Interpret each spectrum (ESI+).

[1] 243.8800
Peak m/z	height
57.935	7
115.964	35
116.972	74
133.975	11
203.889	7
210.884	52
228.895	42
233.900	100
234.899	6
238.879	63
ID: Likely inorganic or metal-containing ion. Estimated probability 0.80. tR 8.8 min.

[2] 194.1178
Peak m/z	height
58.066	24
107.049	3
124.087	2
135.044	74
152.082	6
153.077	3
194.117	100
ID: [M]+ of C11H16NO2; best candidate, uncertain: (4-carboxyphenyl)methyl-trimethylazanium, C[N+](C)(C)Cc1ccc(C(=O)O)cc1. Estimated probability 0.57. tR 8.8 min.
Annotated peaks: 194.117 C11H16NO2+ (precursor) | 135.044 C8H7O2+ | 58.066 C3H8N+
Structure candidates for C11H16NO2 [M]+, most likely first: (4-carboxyphenyl)methyl-trimethylazanium, C[N+](C)(C)Cc1ccc(C(=O)O)cc1 0.57 | (3-carboxyphenyl)methyl-trimethylazanium, C[N+](C)(C)Cc1cccc(C(=O)O)c1 0.06 | none of these 0.37

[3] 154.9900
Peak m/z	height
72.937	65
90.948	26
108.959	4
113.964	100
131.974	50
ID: Likely inorganic or metal-containing ion. Estimated probability 0.80. tR 8.9 min.

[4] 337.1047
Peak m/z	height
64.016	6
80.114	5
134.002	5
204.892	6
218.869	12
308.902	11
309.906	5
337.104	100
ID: Ion formula probably C18H18NaO5+. This scan alone may not settle the call. tR 8.7 min.

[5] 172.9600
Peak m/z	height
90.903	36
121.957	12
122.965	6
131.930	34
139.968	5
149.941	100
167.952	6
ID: Likely inorganic or metal-containing ion. Estimated probability 0.80. tR 8.8 min.

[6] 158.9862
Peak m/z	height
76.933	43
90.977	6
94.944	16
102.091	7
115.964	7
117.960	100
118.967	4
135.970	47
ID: Likely inorganic or metal-containing ion. Estimated probability 0.80. tR 8.8 min.

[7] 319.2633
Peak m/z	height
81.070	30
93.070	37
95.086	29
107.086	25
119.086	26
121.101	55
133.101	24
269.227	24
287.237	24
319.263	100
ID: Tentatively the lipid FA 20:3;O methyl ester (C21H36O3, [M+H-H2O]+). Estimated probability 0.74. tR 8.7 min.
Annotated peaks: 319.263 C21H35O2+ (precursor) | 287.237 C20H31O+ | 269.227 C20H29+ | 133.101 C10H13+ | 121.101 C9H13+ | 119.086 C9H11+ | 107.086 C8H11+ | 95.086 C7H11+ | 93.070 C7H9+ | 81.070 C6H9+

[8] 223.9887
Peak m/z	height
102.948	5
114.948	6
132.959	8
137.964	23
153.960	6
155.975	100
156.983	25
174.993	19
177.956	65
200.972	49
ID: Likely inorganic or metal-containing ion. Estimated probability 0.80. tR 9.0 min.

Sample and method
Source: Mus musculus
Mass spectrometer: Q Exactive
Preparation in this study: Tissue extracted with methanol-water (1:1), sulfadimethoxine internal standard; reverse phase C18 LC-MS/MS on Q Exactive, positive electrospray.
Run details: material: stomach; method: reverse phase C18, positive ESI, Q Exactive; extract: methanol-water (1:1)
Project: ABX 3D Mouse Plates 1-16
Repository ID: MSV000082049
